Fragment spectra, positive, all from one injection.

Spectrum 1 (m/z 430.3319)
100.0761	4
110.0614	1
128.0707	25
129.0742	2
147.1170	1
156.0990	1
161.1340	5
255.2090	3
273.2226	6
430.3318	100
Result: C27H44NO3+; most likely C27H43NO3 as [M+H]+. No structure assigned. Likely class: Steroids and steroid derivatives. Confidence 0.87. RT 254 s.
Peaks: 100.0761 C5H10NO+; 128.0707 C6H10NO2+; 147.1170 C11H15+; 273.2226 C19H29O+; 430.3318 C27H44NO3+ precursor

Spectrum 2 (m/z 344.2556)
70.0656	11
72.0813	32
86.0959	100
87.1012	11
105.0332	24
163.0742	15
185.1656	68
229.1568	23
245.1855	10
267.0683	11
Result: Tentative composition C17H34N3O4+. Confidence 0.52. RT 189 s.
Possible structures for C17H33N3O4 [M+H]+ (probability): Leu-Val-Ile, CCC(C)C(NC(=O)C(NC(=O)C(N)CC(C)C)C(C)C)C(=O)O (10%); Leu-Val-Leu, CC(C)CC(N)C(=O)NC(C(=O)NC(CC(C)C)C(=O)O)C(C)C (5%); Ile-Val-Leu, CCC(C)C(N)C(=O)NC(C(=O)NC(CC(C)C)C(=O)O)C(C)C (5%); Val-Ile-Leu, CCC(C)C(NC(=O)C(N)C(C)C)C(=O)NC(CC(C)C)C(=O)O (5%); none of these (75%)
Peaks: 70.0656 C4H8N+; 72.0813 C4H10N+; 86.0959 C5H12N+; 105.0332 C7H5O+; 163.0742 C8H9N3O+•; 185.1656 C10H21N2O+; 229.1568 C14H19N3+•; 245.1855 C12H25N2O3+ (loss of C5H9NO)

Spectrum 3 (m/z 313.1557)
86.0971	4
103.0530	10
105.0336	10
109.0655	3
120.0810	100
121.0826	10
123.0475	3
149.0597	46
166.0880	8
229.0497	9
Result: Tentatively Phe-Phe, NC(Cc1ccccc1)C(=O)NC(Cc1ccccc1)C(=O)O or a related isomer (C18H20N2O3, [M+H]+). Likely class: Carboxylic acids and derivatives. Confidence 0.63. RT 195 s.
Possible structures for C18H20N2O3 [M+H]+ (probability): Phe-Phe, NC(Cc1ccccc1)C(=O)NC(Cc1ccccc1)C(=O)O (63%); NC(Cc1ccccc1)C(=O)NCCOC(=O)c1ccccc1 (in silico) (4%); none of these (33%)
Peaks: 86.0971 C5H12N+; 105.0336 C7H5O+; 120.0810 C8H10N+; 149.0597 C9H9O2+

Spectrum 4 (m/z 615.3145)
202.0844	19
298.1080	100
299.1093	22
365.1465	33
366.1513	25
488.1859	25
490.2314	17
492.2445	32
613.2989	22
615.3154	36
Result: C33H44N4NaO6+; most likely C33H44N4O6 as [M+Na]+. No structure assigned. A better scan would help confirm this. Confidence 0.87. RT 252 s.
Possible structures for C33H44N4O6 [M+Na]+ (probability): Urobilinogen, CCC1=C(C)C(Cc2[nH]c(Cc3[nH]c(CC4NC(=O)C(C)=C4CC)c(C)c3CCC(=O)O)c(CCC(=O)O)c2C)NC1=O (42%); CCC1=C(C)C(Cc2[nH]c(Cc3[nH]c(CC4NC(=O)C(CC)=C4C)c(C)c3CCC(=O)O)c(CCC(=O)O)c2C)NC1=O (5%); none of these (53%)
Peaks: 202.0844 C10H13NNaO2+; 298.1080 C17H16NO4+; 492.2445 C26H35N3NaO5+; 615.3154 C33H44N4NaO6+ precursor

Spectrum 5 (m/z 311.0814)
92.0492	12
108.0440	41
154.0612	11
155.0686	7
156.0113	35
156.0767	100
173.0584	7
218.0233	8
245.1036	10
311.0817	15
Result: [M+H]+ of C12H14N4O4S, probably Sulfadimethoxine, COc1cc(NS(=O)(=O)c2ccc(N)cc2)nc(OC)n1. Likely class: Benzene and substituted derivatives. Confidence 0.79. RT 235 s.
Possible structures for C12H14N4O4S [M+H]+ (probability): Sulfadimethoxine, COc1cc(NS(=O)(=O)c2ccc(N)cc2)nc(OC)n1 (79%); sulphamoprine, COc1cc(OC)nc(NS(=O)(=O)c2ccc(N)cc2)n1 (9%); Sulfadoxine, COc1ncnc(NS(=O)(=O)c2ccc(N)cc2)c1OC (5%); none of these (7%)
Peaks: 92.0492 C6H6N+ (*c1ccc(N)cc1); 108.0440 C6H6NO+; 154.0612 C6H8N3O2+ (*Nc1cc(OC)nc(OC)n1); 156.0113 C6H6NO2S+ (*S(=O)(=O)c1ccc(N)cc1); 156.0767 C6H10N3O2+ (*Nc1cc(OC)nc(OC)n1); 218.0233 C6H8N3O4S+ (*S(=O)(=O)Nc1cc(OC)nc(OC)n1); 245.1036 C12H13N4O2+ (loss of H2O2S); 311.0817 C12H15N4O4S+ precursor

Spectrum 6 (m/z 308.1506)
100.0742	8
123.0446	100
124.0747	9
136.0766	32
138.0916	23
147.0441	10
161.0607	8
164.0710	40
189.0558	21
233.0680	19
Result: Tentative composition C16H22NO5+. Confidence 0.81. RT 207 s.
Peaks: 123.0446 C7H7O2+; 124.0747 C7H10NO+; 136.0766 C8H10NO+; 138.0916 C8H12NO+; 147.0441 C9H7O2+; 164.0710 C9H10NO2+; 233.0680 C12H11NO4+•

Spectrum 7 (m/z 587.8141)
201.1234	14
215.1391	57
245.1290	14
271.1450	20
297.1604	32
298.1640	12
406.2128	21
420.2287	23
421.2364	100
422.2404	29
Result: No confident match or formula. RT 240 s.

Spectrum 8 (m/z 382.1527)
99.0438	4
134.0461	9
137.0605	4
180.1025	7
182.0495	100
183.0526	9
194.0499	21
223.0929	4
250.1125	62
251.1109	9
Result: C16H24N5O4S+; most likely C16H23N5O4S as [M+H]+. No structure assigned. Confidence 0.71. RT 275 s.
Possible structures for C16H23N5O4S [M+H]+ (probability): CSc1nc(NCC=C(C)C)c2ncn(C3OC(CO)C(O)C3O)c2n1 (24%); C=C(C)CCNc1nc(SC)nc2c1ncn2C1OC(CO)C(O)C1O (14%); CSc1nc(NC=CC(C)C)c2ncn(C3OC(CO)C(O)C3O)c2n1 (3%); none of these (59%)
Peaks: 99.0438 C5H7O2+; 134.0461 C5H4N5+; 180.1025 C10H14NO2+; 182.0495 C6H8N5S+; 194.0499 C7H8N5S+; 250.1125 C11H16N5S+

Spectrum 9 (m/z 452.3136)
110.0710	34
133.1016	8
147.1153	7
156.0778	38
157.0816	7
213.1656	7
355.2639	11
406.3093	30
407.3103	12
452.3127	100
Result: Tentative composition C24H42N3O5+. Confidence 0.59. RT 270 s.
Possible structures for C24H41N3O5 [M+H]+ (probability): O=C(O)CCCCCCCCCCCCCCCCC(=O)NC(Cc1cnc[nH]1)C(=O)O (in silico) (12%); none of these (88%)
Peaks: 110.0710 C5H8N3+; 133.1016 C10H13+; 355.2639 C22H33N3O+•; 452.3127 C24H42N3O5+ precursor

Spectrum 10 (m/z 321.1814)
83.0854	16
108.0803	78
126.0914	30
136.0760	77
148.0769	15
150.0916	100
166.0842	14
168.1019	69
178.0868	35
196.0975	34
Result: C17H25N2O4+; most likely C17H24N2O4 as [M+H]+. No structure assigned. A better scan would help confirm this. Confidence 0.81. RT 240 s.
Peaks: 83.0854 C6H11+; 108.0803 C7H10N+; 126.0914 C7H12NO+; 136.0760 C8H10NO+; 150.0916 C9H12NO+; 168.1019 C9H14NO2+; 178.0868 C10H12NO2+; 196.0975 C10H14NO3+

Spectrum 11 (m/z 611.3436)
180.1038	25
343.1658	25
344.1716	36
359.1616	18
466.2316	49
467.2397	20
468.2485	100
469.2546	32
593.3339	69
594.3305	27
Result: C33H47N4O7+; most likely C33H46N4O7 as [M+H]+. No structure assigned. Confidence 0.86. RT 241 s.
Possible structures for C33H46N4O7 [M+H]+ (probability): CCC1C(C=C2NC(Cc3[nH]c(CC4NC(=O)C(C(C)O)=C4C)c(C)c3CCC(=O)O)=C(CCC(=O)O)C2C)NC(=O)C1C (15%); CC=C1C(O)NC(Cc2[nH]c(C=c3[nH]c(=C(O)C4NC(=O)C(C)C4CC)c(C)c3CCC(=O)O)c(CCC(=O)O)c2C)C1C (10%); CCC1=C(C)C(Cc2[nH]c(Cc3[nH]c(CC4NC(O)C(C)C4CC)c(C)c3CCC(=O)O)c(CCC(=O)O)c2CO)=NC1=O (3%); none of these (72%)
Peaks: 343.1658 C19H23N2O4+; 344.1716 C16H26NO7+; 359.1616 C19H23N2O5+; 466.2316 C26H32N3O5+; 467.2397 C26H33N3O5+•; 468.2485 C26H34N3O5+; 593.3339 C33H45N4O6+ (loss of H2O)

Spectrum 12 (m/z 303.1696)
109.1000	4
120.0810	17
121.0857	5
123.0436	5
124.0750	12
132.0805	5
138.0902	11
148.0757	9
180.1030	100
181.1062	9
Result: Tentative composition C17H23N2O3+. RT 231 s.

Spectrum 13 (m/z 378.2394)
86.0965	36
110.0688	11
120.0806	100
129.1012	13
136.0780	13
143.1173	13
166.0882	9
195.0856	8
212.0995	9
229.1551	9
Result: C20H32N3O4+; most likely C20H31N3O4 as [M+H]+. No structure assigned. Confidence 0.76. RT 207 s.
Possible structures for C20H31N3O4 [M+H]+ (probability): Phe-Val-Ile, CCC(C)C(NC(=O)C(NC(=O)C(N)Cc1ccccc1)C(C)C)C(=O)O (8%); Leu-Val-Phe, CC(C)CC(N)C(=O)NC(C(=O)NC(Cc1ccccc1)C(=O)O)C(C)C (7%); Leu-Phe-Val, CC(C)CC(N)C(=O)NC(Cc1ccccc1)C(=O)NC(C(=O)O)C(C)C (3%); none of these (82%)
Peaks: 86.0965 C5H12N+; 120.0806 C8H10N+; 143.1173 C7H15N2O+; 229.1551 C11H21N2O3+

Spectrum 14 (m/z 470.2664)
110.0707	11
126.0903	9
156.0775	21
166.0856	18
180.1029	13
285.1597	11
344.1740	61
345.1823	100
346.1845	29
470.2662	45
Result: By mass alone: 110.0707 C5H8N3+. Candidate ion formulas, none certain: C26H36N3O5+ (score 0.38, explains 83%). RT 237 s.

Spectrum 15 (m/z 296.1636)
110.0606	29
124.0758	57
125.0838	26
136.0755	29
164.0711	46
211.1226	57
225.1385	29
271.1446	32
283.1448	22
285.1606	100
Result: By mass alone: 124.0758 C7H10NO+, 110.0606 C6H8NO+. RT 248 s.

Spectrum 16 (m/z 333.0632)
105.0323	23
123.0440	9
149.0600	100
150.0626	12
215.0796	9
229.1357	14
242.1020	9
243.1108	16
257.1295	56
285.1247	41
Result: The ion is C12H14N4NaO4S+. This ion alone may not settle the call. RT 237 s.

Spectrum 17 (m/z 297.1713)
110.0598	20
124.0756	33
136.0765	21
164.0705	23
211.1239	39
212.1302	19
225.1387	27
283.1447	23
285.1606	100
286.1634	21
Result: By mass alone: 136.0765 C8H10NO+. Often a marker: 136.0765 (tyrosine immonium); isomers are possible. RT 249 s.

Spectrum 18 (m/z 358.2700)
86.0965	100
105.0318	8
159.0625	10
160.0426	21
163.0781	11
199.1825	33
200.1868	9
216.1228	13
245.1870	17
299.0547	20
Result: Tentative composition C18H36N3O4+. Confidence 0.56. RT 210 s.
Possible structures for C18H35N3O4 [M+H]+ (probability): Leu-leu-leu, CC(C)CC(N)C(=O)NC(CC(C)C)C(=O)NC(CC(C)C)C(=O)O (34%); Ile-Ile-Ile, CCC(C)C(N)C(=O)NC(C(=O)NC(C(=O)O)C(C)CC)C(C)CC (5%); none of these (61%)
Peaks: 86.0965 C5H12N+; 216.1228 C10H18NO4+; 245.1870 C12H25N2O3+

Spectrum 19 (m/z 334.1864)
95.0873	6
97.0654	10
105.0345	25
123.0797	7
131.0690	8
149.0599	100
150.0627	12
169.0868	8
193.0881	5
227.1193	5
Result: Tentative composition C15H28NO7+. This spectrum alone may not be enough to confirm it. Confidence 0.71. RT 261 s.
Peaks: 97.0654 C6H9O+; 123.0797 C8H11O+; 149.0599 C9H9O2+; 169.0868 C9H13O3+

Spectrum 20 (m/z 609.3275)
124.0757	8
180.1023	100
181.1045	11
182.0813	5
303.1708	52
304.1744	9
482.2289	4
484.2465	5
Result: C33H45N4O7+; most likely C33H44N4O7 as [M+H]+. No structure assigned. Confidence 0.87. RT 270 s.
Possible structures for C33H44N4O7 [M+H]+ (probability): CCC1=C(C)C(Cc2[nH]c(Cc3[nH]c(CC4NC(=O)C(C)=C4CCO)c(C)c3CCC(=O)O)c(CCC(=O)O)c2C)NC1=O (30%); CC=C1C(=O)NC(Cc2[nH]c(Cc3[nH]c(=CC4NC(=O)C(C)C4CC)c(=CO)c3CCC(=O)O)c(CCC(=O)O)c2C)C1C (4%); CCC1C(=O)NC(Cc2[nH]c(Cc3[nH]c(C=C4NC(=O)C(C)C4CC)c(C)c3CCC(=O)O)c(CCC(=O)O)c2C)C1=CO (4%); none of these (62%)
Peaks: 124.0757 C7H10NO+; 180.1023 C10H14NO2+; 182.0813 C9H12NO3+; 303.1708 C17H23N2O3+

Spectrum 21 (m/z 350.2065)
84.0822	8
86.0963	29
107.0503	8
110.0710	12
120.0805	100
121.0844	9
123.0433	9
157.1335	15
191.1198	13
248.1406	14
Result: Tentative composition C18H28N3O4+. Confidence 0.80. RT 195 s.
Possible structures for C18H27N3O4 [M+H]+ (probability): Leu-Ala-Phe, CC(C)CC(N)C(=O)NC(C)C(=O)NC(Cc1ccccc1)C(=O)O (15%); Ala-Leu-Phe, CC(C)CC(NC(=O)C(C)N)C(=O)NC(Cc1ccccc1)C(=O)O (10%); Ala-Phe-Leu, CC(C)CC(NC(=O)C(Cc1ccccc1)NC(=O)C(C)N)C(=O)O (9%); Ile-Ala-Phe, CCC(C)C(N)C(=O)NC(C)C(=O)NC(Cc1ccccc1)C(=O)O (5%); Phe-Leu-Ala, CC(C)CC(NC(=O)C(N)Cc1ccccc1)C(=O)NC(C)C(=O)O (4%); none of these (57%)
Peaks: 86.0963 C5H12N+; 110.0710 C5H8N3+; 120.0805 C8H10N+; 123.0433 C7H7O2+; 157.1335 C8H17N2O+

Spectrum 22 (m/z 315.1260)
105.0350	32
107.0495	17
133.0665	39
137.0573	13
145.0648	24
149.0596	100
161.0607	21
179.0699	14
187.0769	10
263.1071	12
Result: By mass alone: 107.0495 C7H7O+. RT 214 s.

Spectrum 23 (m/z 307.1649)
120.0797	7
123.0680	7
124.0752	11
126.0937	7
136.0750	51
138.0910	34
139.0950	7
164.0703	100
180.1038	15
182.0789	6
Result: Tentative composition C16H23N2O4+. A better scan would help confirm this. Confidence 0.76. RT 203 s.
Peaks: 124.0752 C7H10NO+; 136.0750 C8H10NO+; 138.0910 C8H12NO+; 164.0703 C9H10NO2+

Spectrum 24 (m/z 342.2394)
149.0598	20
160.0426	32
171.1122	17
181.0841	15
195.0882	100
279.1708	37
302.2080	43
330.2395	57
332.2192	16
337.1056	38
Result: Tentatively Ile-Ile-Pro, CCC(C)C(N)C(=O)NC(C(=O)N1CCCC1C(=O)O)C(C)CC or a related isomer (C17H31N3O4, [M+H]+). A better scan would help confirm this. Confidence 0.51. RT 176 s.
Possible structures for C17H31N3O4 [M+H]+ (probability): Ile-Ile-Pro, CCC(C)C(N)C(=O)NC(C(=O)N1CCCC1C(=O)O)C(C)CC (20%); Ile-Leu-Pro, CCC(C)C(N)C(=O)NC(CC(C)C)C(=O)N1CCCC1C(=O)O (6%); Leu-Ile-Pro, CCC(C)C(NC(=O)C(N)CC(C)C)C(=O)N1CCCC1C(=O)O (4%); Leu-Leu-Pro, CC(C)CC(N)C(=O)NC(CC(C)C)C(=O)N1CCCC1C(=O)O (4%); none of these (66%)
Peaks: 149.0598 C9H9O2+; 171.1122 C8H15N2O2+; 181.0841 C8H11N3O2+•; 195.0882 C10H13NO3+•; 279.1708 C15H23N2O3+ (loss of C2H9NO); 302.2080 C14H28N3O4+ (loss of C3H4)

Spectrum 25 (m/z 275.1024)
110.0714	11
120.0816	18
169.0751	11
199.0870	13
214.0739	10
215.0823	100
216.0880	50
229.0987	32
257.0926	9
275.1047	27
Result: C14H15N2O4+; most likely C14H14N2O4 as [M+H]+. No structure assigned. Confidence 0.77. RT 173 s.
Peaks: 120.0816 C8H10N+; 169.0751 C11H9N2+; 199.0870 C12H11N2O+ (loss of C2H4O3); 215.0823 C12H11N2O2+ (loss of C2H4O2); 257.0926 C14H13N2O3+ (loss of H2O); 275.1047 C14H15N2O4+ precursor

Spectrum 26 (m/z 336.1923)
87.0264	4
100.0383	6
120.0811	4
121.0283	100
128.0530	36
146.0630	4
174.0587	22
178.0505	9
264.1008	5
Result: Tentative composition C17H26N3O4+. Confidence 0.54. RT 198 s.
Peaks: 120.0811 C8H10N+; 121.0283 C7H5O2+; 178.0505 C9H8NO3+

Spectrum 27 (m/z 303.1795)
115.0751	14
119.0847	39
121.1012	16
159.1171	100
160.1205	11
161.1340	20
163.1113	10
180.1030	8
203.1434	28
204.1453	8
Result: Tentative composition C15H27O6+. Confidence 0.75. RT 200 s.
Peaks: 115.0751 C6H11O2+; 119.0847 C9H11+; 121.1012 C9H13+; 159.1171 C12H15+; 163.1113 C11H15O+; 203.1434 C14H19O+

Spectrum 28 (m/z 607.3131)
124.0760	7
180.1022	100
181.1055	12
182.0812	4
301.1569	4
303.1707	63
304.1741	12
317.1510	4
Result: Tentative composition C33H43N4O7+. Likely class: Tetrapyrroles and derivatives. Confidence 0.89. RT 266 s.
Peaks: 124.0760 C7H10NO+; 180.1022 C10H14NO2+; 182.0812 C9H12NO3+; 303.1707 C17H23N2O3+

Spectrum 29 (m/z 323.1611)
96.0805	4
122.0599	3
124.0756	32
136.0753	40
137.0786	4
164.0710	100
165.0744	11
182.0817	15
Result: Tentative composition C16H23N2O5+. Confidence 0.51. RT 194 s.
Peaks: 96.0805 C6H10N+; 124.0756 C7H10NO+; 136.0753 C8H10NO+; 164.0710 C9H10NO2+; 182.0817 C9H12NO3+

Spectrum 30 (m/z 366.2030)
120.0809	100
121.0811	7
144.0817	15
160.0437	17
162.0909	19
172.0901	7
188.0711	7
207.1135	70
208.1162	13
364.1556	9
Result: C18H28N3O5+; most likely C18H27N3O5 as [M+H]+. No structure assigned. Confidence 0.95. RT 199 s.
Possible structures for C18H27N3O5 [M+H]+ (probability): Ser-Phe-Leu, CC(C)CC(NC(=O)C(Cc1ccccc1)NC(=O)C(N)CO)C(=O)O (23%); Ser-Phe-Ile, CCC(C)C(NC(=O)C(Cc1ccccc1)NC(=O)C(N)CO)C(=O)O (15%); none of these (62%)
Peaks: 120.0809 C8H10N+; 162.0909 C10H12NO+; 188.0711 C11H10NO2+; 207.1135 C11H15N2O2+

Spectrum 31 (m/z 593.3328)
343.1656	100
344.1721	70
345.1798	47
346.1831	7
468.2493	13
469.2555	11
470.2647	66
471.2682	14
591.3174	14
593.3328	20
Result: C33H45N4O6+; most likely C33H44N4O6 as [M+H]+. No structure assigned. Likely class: Tetrapyrroles and derivatives. Confidence 0.88. RT 251 s.
Possible structures for C33H44N4O6 [M+H]+ (probability): CCC1=C(C)C(=O)NC1CC1=NC(=Cc2[nH]c(CC3NC(=O)C(CC)C3C)c(C)c2CCC(=O)O)C(CCC(=O)O)=C1C (in silico) (12%); CCC=C(C)C(Cc1[nH]c(C=C2N=C(CC3NC(=O)C(C)=C3CC)C(C)=C2CCC(=O)O)c(CCC(=O)O)c1C)NC=O (4%); none of these (84%)
Peaks: 343.1656 C19H23N2O4+; 344.1721 C19H24N2O4+•; 345.1798 C19H25N2O4+; 468.2493 C26H34N3O5+; 469.2555 C28H37O6+; 470.2647 C26H36N3O5+; 593.3328 C33H45N4O6+ precursor

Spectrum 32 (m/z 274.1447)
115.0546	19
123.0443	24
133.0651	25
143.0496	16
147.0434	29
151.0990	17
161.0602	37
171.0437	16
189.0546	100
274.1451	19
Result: [M+H]+ of C16H19NO3; best candidate, uncertain: O=C(C=CC=Cc1ccc(O)c(O)c1)N1CCCCC1. Confidence 0.65. RT 262 s.
Possible structures for C16H19NO3 [M+H]+ (probability): O=C(C=CC=Cc1ccc(O)c(O)c1)N1CCCCC1 (65%); O=C(C=CC=Cc1cccc(O)c1O)N1CCCCC1 (in silico) (3%); none of these (32%)
Peaks: 115.0546 C9H7+; 123.0443 C7H7O2+; 133.0651 C9H9O+; 143.0496 C10H7O+; 147.0434 C9H7O2+; 151.0990 C9H13NO+•; 161.0602 C10H9O2+; 171.0437 C11H7O2+; 189.0546 C11H9O3+ (loss of C5H11N); 274.1451 C16H20NO3+ precursor

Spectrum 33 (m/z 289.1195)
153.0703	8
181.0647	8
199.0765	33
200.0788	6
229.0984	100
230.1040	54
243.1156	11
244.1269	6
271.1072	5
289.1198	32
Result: C15H17N2O4+; most likely C15H16N2O4 as [M+H]+. No structure assigned. Confidence 0.75. RT 190 s.
Peaks: 153.0703 C12H9+; 181.0647 C13H9O+; 229.0984 C13H13N2O2+ (loss of C2H4O2); 230.1040 C13H14N2O2+•; 271.1072 C15H15N2O3+ (loss of H2O); 289.1198 C15H17N2O4+ precursor

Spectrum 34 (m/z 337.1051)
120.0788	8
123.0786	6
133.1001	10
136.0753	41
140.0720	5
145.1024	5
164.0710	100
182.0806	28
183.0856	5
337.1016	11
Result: Tentative composition C18H18NaO5+. This ion alone may not settle the call. Some main peaks are unassigned, so the spectrum may be mixed. RT 226 s.

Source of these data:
Organism: Homo sapiens
Acquired on: maXis
Study design: Human fecal samples were collected at baseline and after ketone supplementation added to a ketogenic diet. The untargeted metabolomics design compares the same participants before and after supplementation.
Preparation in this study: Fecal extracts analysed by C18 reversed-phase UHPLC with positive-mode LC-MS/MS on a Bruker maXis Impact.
Time: post supplementation
Treatment: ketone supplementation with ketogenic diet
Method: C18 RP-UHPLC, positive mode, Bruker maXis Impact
Material: feces
Project: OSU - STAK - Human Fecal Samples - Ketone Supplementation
Keywords: fecal, ketone, human
Repository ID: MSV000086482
